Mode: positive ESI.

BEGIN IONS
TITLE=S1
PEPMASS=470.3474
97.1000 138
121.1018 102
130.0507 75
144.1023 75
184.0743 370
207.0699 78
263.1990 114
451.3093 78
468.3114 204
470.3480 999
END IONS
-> By mass alone: 144.1023 C7H14NO2+, 130.0507 C5H8NO3+, 121.1018 C9H13+. Retention 409 s.

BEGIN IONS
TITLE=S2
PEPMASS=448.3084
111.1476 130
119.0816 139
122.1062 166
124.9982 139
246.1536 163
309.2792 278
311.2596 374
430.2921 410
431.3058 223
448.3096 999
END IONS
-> Ion formula probably C23H46NO5S+. This scan alone may not settle the call. Retention 412 s.

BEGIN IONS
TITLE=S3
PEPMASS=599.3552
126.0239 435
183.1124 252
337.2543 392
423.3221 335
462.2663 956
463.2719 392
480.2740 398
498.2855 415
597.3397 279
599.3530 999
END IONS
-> Ion formula probably C33H52NaO8+. Another ion of the same compound would help confirm this. Retention 438 s.

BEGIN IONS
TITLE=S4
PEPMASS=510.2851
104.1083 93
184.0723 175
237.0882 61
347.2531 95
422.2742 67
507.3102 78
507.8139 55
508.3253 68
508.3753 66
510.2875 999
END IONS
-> Unknown. Retention 494 s.

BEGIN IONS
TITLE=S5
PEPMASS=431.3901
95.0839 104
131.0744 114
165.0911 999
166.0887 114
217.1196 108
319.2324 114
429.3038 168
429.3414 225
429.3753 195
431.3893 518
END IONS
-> Ranked ion formulas (unconfirmed): C29H51O2+, score 0.11. Retention 559 s.

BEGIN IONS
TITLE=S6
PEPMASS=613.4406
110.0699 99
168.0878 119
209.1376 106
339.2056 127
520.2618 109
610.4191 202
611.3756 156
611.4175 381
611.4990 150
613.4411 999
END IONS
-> Unassigned. Retention 599 s.

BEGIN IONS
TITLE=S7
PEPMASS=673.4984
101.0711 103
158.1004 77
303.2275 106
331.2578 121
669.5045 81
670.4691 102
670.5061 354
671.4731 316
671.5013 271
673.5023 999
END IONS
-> By mass alone: 101.0711 C4H9N2O+. Retention 713 s.

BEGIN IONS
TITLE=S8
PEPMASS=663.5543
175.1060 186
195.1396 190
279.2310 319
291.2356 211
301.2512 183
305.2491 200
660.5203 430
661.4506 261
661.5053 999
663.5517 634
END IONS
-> Not annotated. Retention 724 s.

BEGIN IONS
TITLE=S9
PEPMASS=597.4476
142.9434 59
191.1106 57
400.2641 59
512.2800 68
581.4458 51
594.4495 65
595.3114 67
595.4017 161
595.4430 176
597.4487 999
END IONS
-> Not annotated. Retention 749 s.

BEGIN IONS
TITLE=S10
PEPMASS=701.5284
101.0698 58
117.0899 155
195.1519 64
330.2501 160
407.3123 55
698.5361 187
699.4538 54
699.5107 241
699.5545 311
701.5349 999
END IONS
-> Unassigned. Retention 791 s.

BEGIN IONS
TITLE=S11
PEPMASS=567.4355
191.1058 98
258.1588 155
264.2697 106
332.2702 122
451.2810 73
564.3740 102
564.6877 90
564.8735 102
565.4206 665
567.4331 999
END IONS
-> Ranked ion formulas (unconfirmed): C32H59N2O6+, score 0.10. Retention 831 s.

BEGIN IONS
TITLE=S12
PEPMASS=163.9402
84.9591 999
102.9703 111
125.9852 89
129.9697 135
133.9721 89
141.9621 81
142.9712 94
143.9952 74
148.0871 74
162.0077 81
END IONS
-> Likely inorganic or metal-containing ion. Retention 898 s.

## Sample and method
Species: Mus musculus
MS platform: maXis
Preparation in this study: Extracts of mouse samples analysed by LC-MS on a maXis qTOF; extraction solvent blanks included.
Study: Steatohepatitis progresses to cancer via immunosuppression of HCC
